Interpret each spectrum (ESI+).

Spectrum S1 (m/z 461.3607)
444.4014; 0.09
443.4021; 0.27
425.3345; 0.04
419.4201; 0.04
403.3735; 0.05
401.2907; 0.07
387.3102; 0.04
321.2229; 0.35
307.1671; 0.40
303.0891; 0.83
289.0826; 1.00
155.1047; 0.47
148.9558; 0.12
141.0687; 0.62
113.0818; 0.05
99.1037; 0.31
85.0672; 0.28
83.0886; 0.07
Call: Ion formula C29H49O4+; adduct and structure open. This scan alone may not settle the call. Some main peaks are unassigned, so the spectrum may be mixed. Observed at 64.8 min.

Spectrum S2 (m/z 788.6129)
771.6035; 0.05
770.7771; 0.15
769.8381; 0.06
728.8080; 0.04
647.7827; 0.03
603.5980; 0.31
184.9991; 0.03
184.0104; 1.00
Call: Tentative composition C44H87NO8P+. Observed at 64.9 min.

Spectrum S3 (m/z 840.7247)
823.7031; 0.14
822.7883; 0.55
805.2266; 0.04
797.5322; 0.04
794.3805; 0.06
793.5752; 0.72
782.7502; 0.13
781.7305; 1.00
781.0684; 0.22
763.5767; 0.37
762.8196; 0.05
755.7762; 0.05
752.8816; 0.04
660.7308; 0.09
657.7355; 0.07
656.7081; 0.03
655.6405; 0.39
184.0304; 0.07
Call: Tentative composition C50H98NO8+. Observed at 65.0 min.

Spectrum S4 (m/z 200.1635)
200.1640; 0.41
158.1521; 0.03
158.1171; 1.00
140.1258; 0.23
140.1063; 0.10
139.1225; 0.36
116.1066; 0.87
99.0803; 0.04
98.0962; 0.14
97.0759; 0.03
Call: Assigned ions: 158.1171 C8H16NO2+, 116.1066 C6H14NO+. C11H22NO2+; most likely C11H21NO2 as [M+H]+. No structure assigned. Observed at 65.1 min.

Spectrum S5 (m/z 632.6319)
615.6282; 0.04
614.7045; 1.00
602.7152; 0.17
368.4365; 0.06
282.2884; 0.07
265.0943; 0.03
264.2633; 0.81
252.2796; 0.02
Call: Tentative composition C42H82NO2+. Some main peaks are unassigned, so the spectrum may be mixed. Observed at 65.2 min.

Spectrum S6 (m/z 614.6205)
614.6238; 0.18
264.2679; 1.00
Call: Tentative composition C42H80NO+. Observed at 65.4 min.

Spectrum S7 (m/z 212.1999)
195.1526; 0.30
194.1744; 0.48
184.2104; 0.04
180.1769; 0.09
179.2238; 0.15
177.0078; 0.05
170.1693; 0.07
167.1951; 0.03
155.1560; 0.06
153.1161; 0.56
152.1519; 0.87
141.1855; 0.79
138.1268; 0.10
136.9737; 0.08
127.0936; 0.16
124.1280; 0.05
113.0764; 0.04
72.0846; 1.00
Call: Tentative composition C13H26NO+. Some main peaks are unassigned, so the spectrum may be mixed. Observed at 65.5 min.

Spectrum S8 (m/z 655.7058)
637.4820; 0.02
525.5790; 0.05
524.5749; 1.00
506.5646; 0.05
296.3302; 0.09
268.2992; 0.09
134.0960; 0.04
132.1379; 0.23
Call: Reads as inorganic or metal-containing ion. Observed at 65.9 min.

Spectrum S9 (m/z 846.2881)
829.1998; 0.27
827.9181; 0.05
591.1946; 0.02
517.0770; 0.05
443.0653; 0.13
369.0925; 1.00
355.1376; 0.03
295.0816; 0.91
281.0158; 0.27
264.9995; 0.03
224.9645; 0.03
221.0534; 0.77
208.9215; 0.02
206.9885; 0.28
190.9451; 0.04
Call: Reads as siloxane background ion. This scan alone may not settle the call. Observed at 66.0 min.

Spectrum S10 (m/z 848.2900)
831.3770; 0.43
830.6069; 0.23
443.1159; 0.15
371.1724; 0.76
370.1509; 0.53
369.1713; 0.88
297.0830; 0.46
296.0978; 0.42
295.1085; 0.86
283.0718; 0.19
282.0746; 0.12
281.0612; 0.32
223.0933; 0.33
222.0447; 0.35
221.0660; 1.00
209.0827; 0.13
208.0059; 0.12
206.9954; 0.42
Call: Reads as siloxane background ion. This scan alone may not settle the call. Observed at 66.0 min.

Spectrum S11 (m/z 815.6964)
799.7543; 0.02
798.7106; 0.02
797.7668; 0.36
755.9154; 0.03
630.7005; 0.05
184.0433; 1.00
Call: A weak lead: SM 42:1;O2, C47H96N2O6P, [M]+. Observed at 66.3 min.

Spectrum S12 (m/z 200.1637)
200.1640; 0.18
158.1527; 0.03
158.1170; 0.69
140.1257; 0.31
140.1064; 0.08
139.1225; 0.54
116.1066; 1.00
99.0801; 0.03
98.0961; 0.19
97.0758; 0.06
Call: Fragments: 158.1170 C8H16NO2+, 116.1066 C6H14NO+. C11H22NO2+; most likely C11H21NO2 as [M+H]+. No structure assigned. Observed at 66.4 min.

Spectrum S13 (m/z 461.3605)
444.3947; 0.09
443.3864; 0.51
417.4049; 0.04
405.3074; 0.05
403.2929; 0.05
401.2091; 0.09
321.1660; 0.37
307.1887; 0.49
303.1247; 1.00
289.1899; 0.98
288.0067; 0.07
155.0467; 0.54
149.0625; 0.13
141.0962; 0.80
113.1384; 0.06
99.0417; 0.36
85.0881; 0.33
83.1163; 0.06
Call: Ion formula C29H49O4+; adduct and structure open. This scan alone may not settle the call. Some main peaks are unassigned, so the spectrum may be mixed. Observed at 66.5 min.

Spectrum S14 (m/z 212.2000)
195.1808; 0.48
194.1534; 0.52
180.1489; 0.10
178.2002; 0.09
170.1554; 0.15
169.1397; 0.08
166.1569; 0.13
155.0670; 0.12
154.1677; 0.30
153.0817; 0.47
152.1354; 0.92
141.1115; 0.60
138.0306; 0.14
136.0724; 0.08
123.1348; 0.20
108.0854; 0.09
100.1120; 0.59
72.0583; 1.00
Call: Tentative composition C13H26NO+. Some main peaks are unassigned, so the spectrum may be mixed. Observed at 66.5 min.

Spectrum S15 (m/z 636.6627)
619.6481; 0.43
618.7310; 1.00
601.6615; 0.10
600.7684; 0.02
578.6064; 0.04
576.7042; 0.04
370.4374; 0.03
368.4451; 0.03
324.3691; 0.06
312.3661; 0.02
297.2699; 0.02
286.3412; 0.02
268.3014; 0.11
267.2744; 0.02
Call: Ion formula C42H86NO2+; adduct and structure open. This scan alone may not settle the call. Observed at 66.6 min.

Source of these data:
Organism: Homo sapiens
MS platform: LTQ Orbitrap Velos
Run details: method: lipidomics LC-MS/MS, HSST3 column, positive mode; treatment: icMERS-CoV infection; time: 0 h; material: primary lung fibroblasts
Project: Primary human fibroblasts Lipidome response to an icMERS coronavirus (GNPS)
